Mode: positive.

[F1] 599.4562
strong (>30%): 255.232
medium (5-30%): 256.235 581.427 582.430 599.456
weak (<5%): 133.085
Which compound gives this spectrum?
Best ion formula, uncertain: C31H65O10+. The selected precursor is its M+2 isotope peak. (p = 0.53). RT 6.9 min.

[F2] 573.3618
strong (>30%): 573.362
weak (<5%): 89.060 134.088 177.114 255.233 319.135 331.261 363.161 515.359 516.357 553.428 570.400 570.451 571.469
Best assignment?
Ion formula C28H54NaO10+; adduct and structure open. A better scan would help confirm this. RT 6.9 min.

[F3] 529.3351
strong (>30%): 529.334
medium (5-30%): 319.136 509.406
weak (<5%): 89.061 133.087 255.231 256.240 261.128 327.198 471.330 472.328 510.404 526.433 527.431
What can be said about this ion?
Best ion formula, uncertain: C26H50NaO9+. A better scan would help confirm this. RT 6.9 min.

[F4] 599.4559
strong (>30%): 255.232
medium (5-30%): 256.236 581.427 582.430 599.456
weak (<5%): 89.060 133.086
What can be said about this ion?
Best ion formula, uncertain: C31H65O10+. The selected precursor is its M+2 isotope peak. (p = 0.65). RT 6.9 min.

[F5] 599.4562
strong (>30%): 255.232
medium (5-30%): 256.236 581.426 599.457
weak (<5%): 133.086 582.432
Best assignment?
Best ion formula, uncertain: C31H65O10+. The selected precursor is its M+2 isotope peak. (p = 0.64). RT 6.9 min.

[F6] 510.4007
strong (>30%): 255.232 [C16H31O2+]
medium (5-30%): 256.235 493.372 [C26H53O8+ (loss of NH3)] 510.400 [C26H56NO8+ precursor]
Best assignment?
[M+NH4]+ of C26H52O8; a weak lead is CCCCCCCCCCCCCC(=O)OCCOCCOCCOCCOCCOCCO or something close to it. (p = 0.60). RT 6.9 min.
Candidates for C26H52O8 [M+NH4]+, with the chance of each: CCCCCCCCCCCCCC(=O)OCCOCCOCCOCCOCCOCCO (0.60); something else (0.40)

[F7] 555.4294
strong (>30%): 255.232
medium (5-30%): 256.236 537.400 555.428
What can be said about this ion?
C29H61O9+; most likely C29H60O9 as [M+H]+. No structure assigned. The selected precursor is its M+2 isotope peak. (p = 0.74). RT 6.9 min.

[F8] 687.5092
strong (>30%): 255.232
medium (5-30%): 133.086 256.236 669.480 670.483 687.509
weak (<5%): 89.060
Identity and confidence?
Best ion formula, uncertain: C35H73O12+. The selected precursor is its M+2 isotope peak. (p = 0.66). RT 6.9 min.

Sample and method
Organism or sample type: Homo sapiens
Acquired on: maXis impact HD
Method: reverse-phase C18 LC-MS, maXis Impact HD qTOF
Material: stool (fecal swab)
Extract: 90% ethanol-water
Title: American Gut Phase 1 - Metabolomics
MassIVE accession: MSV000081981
